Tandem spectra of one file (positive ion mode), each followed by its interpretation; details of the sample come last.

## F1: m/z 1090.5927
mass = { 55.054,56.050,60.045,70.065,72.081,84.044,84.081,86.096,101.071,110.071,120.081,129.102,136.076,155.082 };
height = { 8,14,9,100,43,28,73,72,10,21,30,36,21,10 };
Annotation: By mass alone: 155.082 C7H11N2O2+, 110.071 C5H8N3+, 101.071 C4H9N2O+, 86.096 C5H12N+, 84.081 C5H10N+, 84.044 C4H6NO+, 72.081 C4H10N+, 70.065 C4H8N+, 60.045 C2H6NO+, 56.050 C3H6N+, 55.054 C4H7+. Commonly read as 110.071 (histidine immonium), 86.096 (leucine or isoleucine immonium), 84.081 (lysine or pipecolate immonium), though other structures fit. RT = 5.5 min

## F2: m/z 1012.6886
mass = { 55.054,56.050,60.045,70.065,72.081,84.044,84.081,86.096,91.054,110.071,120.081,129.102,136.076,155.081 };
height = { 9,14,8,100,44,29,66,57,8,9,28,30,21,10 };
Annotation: By mass alone: 155.081 C7H11N2O2+, 110.071 C5H8N3+, 91.054 C7H7+, 86.096 C5H12N+, 84.081 C5H10N+, 84.044 C4H6NO+, 72.081 C4H10N+, 70.065 C4H8N+, 60.045 C2H6NO+, 56.050 C3H6N+, 55.054 C4H7+. Commonly read as 86.096 (leucine or isoleucine immonium), 84.081 (lysine or pipecolate immonium), 84.044 (glutamate or glutamine fragment), though other structures fit. RT = 5.5 min

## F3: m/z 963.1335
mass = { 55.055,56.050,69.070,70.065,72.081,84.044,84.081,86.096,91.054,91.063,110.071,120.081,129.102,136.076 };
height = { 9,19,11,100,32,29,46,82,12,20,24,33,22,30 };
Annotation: By mass alone: 110.071 C5H8N3+, 91.054 C7H7+, 86.096 C5H12N+, 84.081 C5H10N+, 84.044 C4H6NO+, 72.081 C4H10N+, 70.065 C4H8N+, 69.070 C5H9+, 56.050 C3H6N+, 55.055 C4H7+. Commonly read as 110.071 (histidine immonium), 86.096 (leucine or isoleucine immonium), 84.081 (lysine or pipecolate immonium), though other structures fit. RT = 5.5 min

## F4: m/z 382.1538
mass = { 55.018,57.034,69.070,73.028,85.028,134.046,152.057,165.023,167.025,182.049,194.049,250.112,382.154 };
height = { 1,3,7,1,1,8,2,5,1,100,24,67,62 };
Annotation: Likely CSc1nc(NCC=C(C)C)c2ncn(C3OC(CO)C(O)C3O)c2n1 (C16H23N5O4S, [M+H]+). (p = 0.78). RT = 5.5 min.
Candidates for C16H23N5O4S [M+H]+, with the chance of each: 78% CSc1nc(NCC=C(C)C)c2ncn(C3OC(CO)C(O)C3O)c2n1; 22% other
Peak assignments: m/z 382.154 C16H24N5O4S+ (precursor); m/z 250.112 C11H16N5S+; m/z 194.049 C7H8N5S+; m/z 182.049 C6H8N5S+; m/z 165.023 C6H5N4S+; m/z 134.046 C5H4N5+; m/z 69.070 C5H9+

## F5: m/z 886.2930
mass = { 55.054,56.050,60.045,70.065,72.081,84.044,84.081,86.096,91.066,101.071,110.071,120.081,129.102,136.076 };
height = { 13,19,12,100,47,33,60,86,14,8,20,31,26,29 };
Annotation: By mass alone: 110.071 C5H8N3+, 101.071 C4H9N2O+, 86.096 C5H12N+, 84.081 C5H10N+, 84.044 C4H6NO+, 72.081 C4H10N+, 70.065 C4H8N+, 60.045 C2H6NO+, 56.050 C3H6N+, 55.054 C4H7+. Commonly read as 110.071 (histidine immonium), 86.096 (leucine or isoleucine immonium), 84.081 (lysine or pipecolate immonium), though other structures fit. RT = 5.5 min

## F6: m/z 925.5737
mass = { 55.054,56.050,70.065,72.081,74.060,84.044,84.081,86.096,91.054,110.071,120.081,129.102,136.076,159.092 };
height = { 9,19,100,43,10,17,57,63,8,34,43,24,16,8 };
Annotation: Tentative composition C50H82N2NaO12+. Another ion of the same compound would help confirm this. (p = 0.66). RT = 5.5 min.
Peak assignments: m/z 159.092 C10H11N2+; m/z 91.054 C7H7+; m/z 86.096 C5H12N+; m/z 84.081 C5H10N+; m/z 84.044 C4H6NO+; m/z 74.060 C3H8NO+; m/z 72.081 C4H10N+; m/z 70.065 C4H8N+; m/z 56.050 C3H6N+; m/z 55.054 C4H7+

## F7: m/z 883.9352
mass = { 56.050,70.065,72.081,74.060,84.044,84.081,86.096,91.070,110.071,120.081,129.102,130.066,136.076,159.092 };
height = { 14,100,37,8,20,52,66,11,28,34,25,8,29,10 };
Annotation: By mass alone: 159.092 C10H11N2+, 130.066 C9H8N+, 110.071 C5H8N3+, 86.096 C5H12N+, 84.081 C5H10N+, 84.044 C4H6NO+, 74.060 C3H8NO+, 72.081 C4H10N+, 70.065 C4H8N+, 56.050 C3H6N+. Commonly read as 110.071 (histidine immonium), 86.096 (leucine or isoleucine immonium), 84.081 (lysine or pipecolate immonium), though other structures fit. RT = 5.5 min

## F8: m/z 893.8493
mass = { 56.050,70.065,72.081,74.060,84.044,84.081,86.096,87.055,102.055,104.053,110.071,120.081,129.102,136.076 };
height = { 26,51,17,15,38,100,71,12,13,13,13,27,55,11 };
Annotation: By mass alone: 110.071 C5H8N3+, 102.055 C4H8NO2+, 87.055 C3H7N2O+, 86.096 C5H12N+, 84.081 C5H10N+, 84.044 C4H6NO+, 74.060 C3H8NO+, 72.081 C4H10N+, 70.065 C4H8N+, 56.050 C3H6N+. Commonly read as 86.096 (leucine or isoleucine immonium), 84.081 (lysine or pipecolate immonium), 84.044 (glutamate or glutamine fragment), though other structures fit. RT = 5.5 min

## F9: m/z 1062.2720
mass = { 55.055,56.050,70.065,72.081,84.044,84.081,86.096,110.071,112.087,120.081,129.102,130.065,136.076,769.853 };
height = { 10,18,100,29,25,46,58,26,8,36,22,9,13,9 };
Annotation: By mass alone: 130.065 C9H8N+, 112.087 C5H10N3+, 110.071 C5H8N3+, 86.096 C5H12N+, 84.081 C5H10N+, 84.044 C4H6NO+, 72.081 C4H10N+, 70.065 C4H8N+, 56.050 C3H6N+, 55.055 C4H7+. Commonly read as 110.071 (histidine immonium), 86.096 (leucine or isoleucine immonium), 84.081 (lysine or pipecolate immonium), though other structures fit. RT = 5.5 min

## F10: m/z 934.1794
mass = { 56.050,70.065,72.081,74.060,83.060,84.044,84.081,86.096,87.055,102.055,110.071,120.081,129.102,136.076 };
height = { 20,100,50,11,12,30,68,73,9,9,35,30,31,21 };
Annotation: By mass alone: 110.071 C5H8N3+, 102.055 C4H8NO2+, 87.055 C3H7N2O+, 86.096 C5H12N+, 84.081 C5H10N+, 84.044 C4H6NO+, 83.060 C4H7N2+, 74.060 C3H8NO+, 72.081 C4H10N+, 70.065 C4H8N+, 56.050 C3H6N+. Commonly read as 110.071 (histidine immonium), 86.096 (leucine or isoleucine immonium), 84.081 (lysine or pipecolate immonium), though other structures fit. RT = 5.6 min

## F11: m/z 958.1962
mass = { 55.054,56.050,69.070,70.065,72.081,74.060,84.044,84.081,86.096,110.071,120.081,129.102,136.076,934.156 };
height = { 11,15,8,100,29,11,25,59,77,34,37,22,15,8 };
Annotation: By mass alone: 110.071 C5H8N3+, 86.096 C5H12N+, 84.081 C5H10N+, 84.044 C4H6NO+, 74.060 C3H8NO+, 72.081 C4H10N+, 70.065 C4H8N+, 69.070 C5H9+, 56.050 C3H6N+, 55.054 C4H7+. Commonly read as 110.071 (histidine immonium), 86.096 (leucine or isoleucine immonium), 84.081 (lysine or pipecolate immonium), though other structures fit. RT = 5.6 min

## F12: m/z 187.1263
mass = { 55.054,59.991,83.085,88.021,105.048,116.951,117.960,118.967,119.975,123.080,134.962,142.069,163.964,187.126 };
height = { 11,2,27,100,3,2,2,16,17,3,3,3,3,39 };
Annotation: Likely 3-cyclohexyl-1,1-dimethylthiourea, CN(C)C(=S)NC1CCCCC1 (C9H18N2S, [M+H]+). (p = 0.74). RT = 5.6 min.
Candidates for C9H18N2S [M+H]+, with the chance of each: 74% 3-cyclohexyl-1,1-dimethylthiourea, CN(C)C(=S)NC1CCCCC1; 26% other
Peak assignments: m/z 187.126 C9H19N2S+ (precursor); m/z 88.021 C3H6NS+ loss of C6H13N; m/z 83.085 C6H11+; m/z 55.054 C4H7+

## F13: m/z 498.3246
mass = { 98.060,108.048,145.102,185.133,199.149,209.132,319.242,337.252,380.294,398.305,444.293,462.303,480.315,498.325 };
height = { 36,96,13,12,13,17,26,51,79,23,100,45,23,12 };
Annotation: Tentatively CC(CCC(=O)NCCS(C)=O)C1CCC2C3C(O)CC4CC(O)CCC4(C)C3CC(O)C12C (C27H47NO5S, [M+H]+). (p = 0.59). RT = 5.6 min.
Candidates for C27H47NO5S [M+H]+, with the chance of each: 59% CC(CCC(=O)NCCS(C)=O)C1CCC2C3C(O)CC4CC(O)CCC4(C)C3CC(O)C12C; 41% other
Peak assignments: m/z 498.325 C27H48NO5S+ (precursor); m/z 480.315 C27H46NO4S+ loss of H2O; m/z 462.303 C27H44NO3S+ loss of 2 H2O; m/z 444.293 C27H42NO2S+ loss of 3 H2O; m/z 398.305 C26H40NO2+; m/z 380.294 C26H38NO+; m/z 337.252 C24H33O+; m/z 319.242 C24H31+; m/z 209.132 C16H17+; m/z 185.133 C14H17+; m/z 145.102 C11H13+; m/z 108.048 C3H10NOS+; m/z 98.060 C5H8NO+

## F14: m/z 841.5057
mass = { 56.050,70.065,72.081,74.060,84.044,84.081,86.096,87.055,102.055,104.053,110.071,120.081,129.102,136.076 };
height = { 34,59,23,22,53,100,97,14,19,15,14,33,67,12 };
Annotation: By mass alone: 110.071 C5H8N3+, 102.055 C4H8NO2+, 87.055 C3H7N2O+, 86.096 C5H12N+, 84.081 C5H10N+, 84.044 C4H6NO+, 74.060 C3H8NO+, 72.081 C4H10N+, 70.065 C4H8N+, 56.050 C3H6N+. Commonly read as 86.096 (leucine or isoleucine immonium), 84.081 (lysine or pipecolate immonium), 84.044 (glutamate or glutamine fragment), though other structures fit. RT = 5.6 min

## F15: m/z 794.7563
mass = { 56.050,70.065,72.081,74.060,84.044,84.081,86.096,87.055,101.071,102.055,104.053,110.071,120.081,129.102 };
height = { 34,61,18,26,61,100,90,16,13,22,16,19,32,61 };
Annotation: By mass alone: 110.071 C5H8N3+, 102.055 C4H8NO2+, 101.071 C4H9N2O+, 87.055 C3H7N2O+, 86.096 C5H12N+, 84.081 C5H10N+, 84.044 C4H6NO+, 74.060 C3H8NO+, 72.081 C4H10N+, 70.065 C4H8N+, 56.050 C3H6N+. Commonly read as 110.071 (histidine immonium), 86.096 (leucine or isoleucine immonium), 84.081 (lysine or pipecolate immonium), though other structures fit. RT = 5.6 min

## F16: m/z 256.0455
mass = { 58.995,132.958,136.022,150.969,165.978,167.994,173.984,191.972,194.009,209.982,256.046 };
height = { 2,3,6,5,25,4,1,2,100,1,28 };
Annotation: Likely 2-[2-(1,3-benzothiazol-2-ylsulfanyl)ethoxy]ethanol, OCCOCCSc1nc2ccccc2s1 (C11H13NO2S2, [M+H]+). Likely class: Benzothiazoles. (p = 0.79). RT = 5.6 min.
Candidates for C11H13NO2S2 [M+H]+, with the chance of each: 79% 2-[2-(1,3-benzothiazol-2-ylsulfanyl)ethoxy]ethanol, OCCOCCSc1nc2ccccc2s1; 21% other
Peak assignments: m/z 256.046 C11H14NO2S2+ (precursor); m/z 194.009 C9H8NS2+ loss of C2H6O2; m/z 167.994 C7H6NS2+ loss of C4H8O2; m/z 165.978 C7H4NS2+ loss of C4H10O2; m/z 136.022 C7H6NS+

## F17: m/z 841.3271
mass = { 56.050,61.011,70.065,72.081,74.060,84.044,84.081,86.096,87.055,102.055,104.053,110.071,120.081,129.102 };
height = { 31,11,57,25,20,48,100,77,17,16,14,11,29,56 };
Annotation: By mass alone: 110.071 C5H8N3+, 102.055 C4H8NO2+, 87.055 C3H7N2O+, 86.096 C5H12N+, 84.081 C5H10N+, 84.044 C4H6NO+, 74.060 C3H8NO+, 72.081 C4H10N+, 70.065 C4H8N+, 56.050 C3H6N+. Commonly read as 86.096 (leucine or isoleucine immonium), 84.081 (lysine or pipecolate immonium), 84.044 (glutamate or glutamine fragment), though other structures fit. RT = 5.6 min

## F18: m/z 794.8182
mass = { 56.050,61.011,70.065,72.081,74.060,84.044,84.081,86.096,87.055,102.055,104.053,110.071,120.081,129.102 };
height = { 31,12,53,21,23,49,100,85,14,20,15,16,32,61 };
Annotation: By mass alone: 110.071 C5H8N3+, 102.055 C4H8NO2+, 87.055 C3H7N2O+, 86.096 C5H12N+, 84.081 C5H10N+, 84.044 C4H6NO+, 74.060 C3H8NO+, 72.081 C4H10N+, 70.065 C4H8N+, 56.050 C3H6N+. Commonly read as 110.071 (histidine immonium), 86.096 (leucine or isoleucine immonium), 84.081 (lysine or pipecolate immonium), though other structures fit. RT = 5.6 min

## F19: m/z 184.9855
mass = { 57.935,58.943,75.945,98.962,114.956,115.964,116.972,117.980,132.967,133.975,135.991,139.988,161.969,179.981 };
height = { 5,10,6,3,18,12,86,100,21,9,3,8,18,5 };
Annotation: Likely inorganic or metal-containing ion. (p = 0.80). RT = 5.6 min

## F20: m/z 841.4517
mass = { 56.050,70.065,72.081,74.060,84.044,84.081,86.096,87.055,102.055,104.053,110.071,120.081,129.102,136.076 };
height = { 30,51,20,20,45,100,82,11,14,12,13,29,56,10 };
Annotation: By mass alone: 110.071 C5H8N3+, 102.055 C4H8NO2+, 87.055 C3H7N2O+, 86.096 C5H12N+, 84.081 C5H10N+, 84.044 C4H6NO+, 74.060 C3H8NO+, 72.081 C4H10N+, 70.065 C4H8N+, 56.050 C3H6N+. Commonly read as 86.096 (leucine or isoleucine immonium), 84.081 (lysine or pipecolate immonium), 84.044 (glutamate or glutamine fragment), though other structures fit. RT = 5.6 min

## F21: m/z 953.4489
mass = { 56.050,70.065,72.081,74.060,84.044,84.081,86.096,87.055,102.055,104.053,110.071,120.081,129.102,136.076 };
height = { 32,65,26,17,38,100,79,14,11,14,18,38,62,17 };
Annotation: By mass alone: 110.071 C5H8N3+, 102.055 C4H8NO2+, 87.055 C3H7N2O+, 86.096 C5H12N+, 84.081 C5H10N+, 84.044 C4H6NO+, 74.060 C3H8NO+, 72.081 C4H10N+, 70.065 C4H8N+, 56.050 C3H6N+. Commonly read as 110.071 (histidine immonium), 86.096 (leucine or isoleucine immonium), 84.081 (lysine or pipecolate immonium), though other structures fit. RT = 5.6 min

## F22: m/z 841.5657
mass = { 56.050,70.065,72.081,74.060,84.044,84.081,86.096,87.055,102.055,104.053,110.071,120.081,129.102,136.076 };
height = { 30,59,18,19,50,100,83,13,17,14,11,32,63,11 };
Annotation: By mass alone: 110.071 C5H8N3+, 102.055 C4H8NO2+, 87.055 C3H7N2O+, 86.096 C5H12N+, 84.081 C5H10N+, 84.044 C4H6NO+, 74.060 C3H8NO+, 72.081 C4H10N+, 70.065 C4H8N+, 56.050 C3H6N+. Commonly read as 86.096 (leucine or isoleucine immonium), 84.081 (lysine or pipecolate immonium), 84.044 (glutamate or glutamine fragment), though other structures fit. RT = 5.6 min

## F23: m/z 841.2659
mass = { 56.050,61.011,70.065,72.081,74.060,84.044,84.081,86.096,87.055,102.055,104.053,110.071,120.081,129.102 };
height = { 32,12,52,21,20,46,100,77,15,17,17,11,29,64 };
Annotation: By mass alone: 110.071 C5H8N3+, 102.055 C4H8NO2+, 87.055 C3H7N2O+, 86.096 C5H12N+, 84.081 C5H10N+, 84.044 C4H6NO+, 74.060 C3H8NO+, 72.081 C4H10N+, 70.065 C4H8N+, 56.050 C3H6N+. Commonly read as 86.096 (leucine or isoleucine immonium), 84.081 (lysine or pipecolate immonium), 84.044 (glutamate or glutamine fragment), though other structures fit. RT = 5.6 min

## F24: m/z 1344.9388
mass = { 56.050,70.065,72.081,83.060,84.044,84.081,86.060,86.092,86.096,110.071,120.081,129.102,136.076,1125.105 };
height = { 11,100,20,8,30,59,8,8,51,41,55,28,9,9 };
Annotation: By mass alone: 110.071 C5H8N3+, 86.096 C5H12N+, 86.060 C4H8NO+, 84.081 C5H10N+, 84.044 C4H6NO+, 83.060 C4H7N2+, 72.081 C4H10N+, 70.065 C4H8N+, 56.050 C3H6N+. Commonly read as 110.071 (histidine immonium), 86.096 (leucine or isoleucine immonium), 84.081 (lysine or pipecolate immonium), though other structures fit. RT = 5.6 min

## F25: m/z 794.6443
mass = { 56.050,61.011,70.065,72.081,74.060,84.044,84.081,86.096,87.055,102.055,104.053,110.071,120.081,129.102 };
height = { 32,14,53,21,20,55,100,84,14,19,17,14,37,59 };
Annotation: By mass alone: 110.071 C5H8N3+, 102.055 C4H8NO2+, 87.055 C3H7N2O+, 86.096 C5H12N+, 84.081 C5H10N+, 84.044 C4H6NO+, 74.060 C3H8NO+, 72.081 C4H10N+, 70.065 C4H8N+, 56.050 C3H6N+. Commonly read as 86.096 (leucine or isoleucine immonium), 84.081 (lysine or pipecolate immonium), 84.044 (glutamate or glutamine fragment), though other structures fit. RT = 5.6 min

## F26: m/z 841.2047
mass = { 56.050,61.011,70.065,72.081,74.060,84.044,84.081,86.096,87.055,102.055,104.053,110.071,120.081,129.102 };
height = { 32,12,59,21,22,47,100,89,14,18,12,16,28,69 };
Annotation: By mass alone: 110.071 C5H8N3+, 102.055 C4H8NO2+, 87.055 C3H7N2O+, 86.096 C5H12N+, 84.081 C5H10N+, 84.044 C4H6NO+, 74.060 C3H8NO+, 72.081 C4H10N+, 70.065 C4H8N+, 56.050 C3H6N+. Commonly read as 110.071 (histidine immonium), 86.096 (leucine or isoleucine immonium), 84.081 (lysine or pipecolate immonium), though other structures fit. RT = 5.7 min

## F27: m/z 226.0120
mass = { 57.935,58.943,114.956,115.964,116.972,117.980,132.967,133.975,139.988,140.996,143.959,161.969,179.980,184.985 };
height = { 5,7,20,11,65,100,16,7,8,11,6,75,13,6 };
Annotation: Likely inorganic or metal-containing ion. (p = 0.80). RT = 5.7 min

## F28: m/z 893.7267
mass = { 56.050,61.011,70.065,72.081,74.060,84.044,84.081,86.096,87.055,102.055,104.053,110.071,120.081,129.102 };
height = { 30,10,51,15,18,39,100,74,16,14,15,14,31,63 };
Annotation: By mass alone: 110.071 C5H8N3+, 102.055 C4H8NO2+, 87.055 C3H7N2O+, 86.096 C5H12N+, 84.081 C5H10N+, 84.044 C4H6NO+, 74.060 C3H8NO+, 72.081 C4H10N+, 70.065 C4H8N+, 56.050 C3H6N+. Commonly read as 86.096 (leucine or isoleucine immonium), 84.081 (lysine or pipecolate immonium), 84.044 (glutamate or glutamine fragment), though other structures fit. RT = 5.7 min

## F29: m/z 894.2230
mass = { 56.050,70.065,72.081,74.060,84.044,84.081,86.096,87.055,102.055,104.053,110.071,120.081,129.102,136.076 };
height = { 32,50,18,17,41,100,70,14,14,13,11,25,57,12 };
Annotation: By mass alone: 110.071 C5H8N3+, 102.055 C4H8NO2+, 87.055 C3H7N2O+, 86.096 C5H12N+, 84.081 C5H10N+, 84.044 C4H6NO+, 74.060 C3H8NO+, 72.081 C4H10N+, 70.065 C4H8N+, 56.050 C3H6N+. Commonly read as 86.096 (leucine or isoleucine immonium), 84.081 (lysine or pipecolate immonium), 84.044 (glutamate or glutamine fragment), though other structures fit. RT = 5.7 min

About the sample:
Source: Mus musculus
Instrument: Q Exactive
Sample: extract: 70% methanol; material: liver
Dataset: BAAT knockout mouse metabolome
